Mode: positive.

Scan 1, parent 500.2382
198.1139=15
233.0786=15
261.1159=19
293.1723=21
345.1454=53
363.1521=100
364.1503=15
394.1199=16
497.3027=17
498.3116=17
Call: Not annotated. It comes off at 3.7 min.

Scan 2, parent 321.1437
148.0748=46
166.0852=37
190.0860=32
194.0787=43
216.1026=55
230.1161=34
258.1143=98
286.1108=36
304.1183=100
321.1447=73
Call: Composition C16H21N2O5+; not identified further. A better scan would help confirm this. It comes off at 3.2 min.

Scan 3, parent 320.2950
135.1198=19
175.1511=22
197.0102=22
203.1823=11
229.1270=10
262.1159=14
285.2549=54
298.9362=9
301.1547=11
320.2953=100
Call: Best ion formula, uncertain: C21H38NO+. It comes off at 3.9 min.

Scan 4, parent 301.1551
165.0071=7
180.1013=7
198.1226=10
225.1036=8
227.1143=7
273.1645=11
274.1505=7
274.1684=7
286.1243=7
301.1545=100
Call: Best ion formula, uncertain: C17H21N2O3+. A better scan would help confirm this. It comes off at 3.8 min.

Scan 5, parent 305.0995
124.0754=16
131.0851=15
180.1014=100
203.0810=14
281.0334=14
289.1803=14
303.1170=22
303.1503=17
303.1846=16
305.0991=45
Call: Fragments with one fitting formula: 131.0851 C10H11+. It comes off at 3.6 min.

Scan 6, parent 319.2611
133.1024=18
135.1162=26 (C10H15+)
161.1361=25
173.1367=16
189.1651=20
201.1656=18
257.2267=27 (C19H29+)
283.2437=100 (C21H31+)
301.2510=90 (C21H33O+)
302.2540=25
Call: Best ion formula, uncertain: C21H35O2+. This ion alone may not settle the call. Estimated probability 0.58. It comes off at 5.7 min.

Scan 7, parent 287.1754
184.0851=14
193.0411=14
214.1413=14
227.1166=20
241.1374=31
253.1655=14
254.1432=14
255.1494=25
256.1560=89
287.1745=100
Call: Best ion formula, uncertain: C17H23N2O2+. It comes off at 4.9 min.

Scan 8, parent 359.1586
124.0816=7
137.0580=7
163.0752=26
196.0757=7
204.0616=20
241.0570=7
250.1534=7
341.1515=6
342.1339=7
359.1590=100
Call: Neutral losses: NH3 to 342.1339. It comes off at 2.9 min.

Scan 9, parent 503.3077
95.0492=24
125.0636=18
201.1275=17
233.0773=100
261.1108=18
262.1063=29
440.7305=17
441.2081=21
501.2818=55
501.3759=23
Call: No annotation. It comes off at 4.4 min.

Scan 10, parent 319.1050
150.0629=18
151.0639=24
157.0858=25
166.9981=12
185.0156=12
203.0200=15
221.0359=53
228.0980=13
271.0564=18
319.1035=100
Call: Formula candidates: C12H20N2O6P+ (61% of fragment height). It comes off at 0.7 min.

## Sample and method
Sample origin: Homo sapiens
Mass spectrometer: maXis
Preparation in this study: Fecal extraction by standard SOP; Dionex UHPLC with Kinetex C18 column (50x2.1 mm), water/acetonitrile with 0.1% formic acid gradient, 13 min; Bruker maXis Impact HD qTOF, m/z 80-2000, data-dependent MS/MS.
Material: feces
Project: Danone fermentation study
Accession: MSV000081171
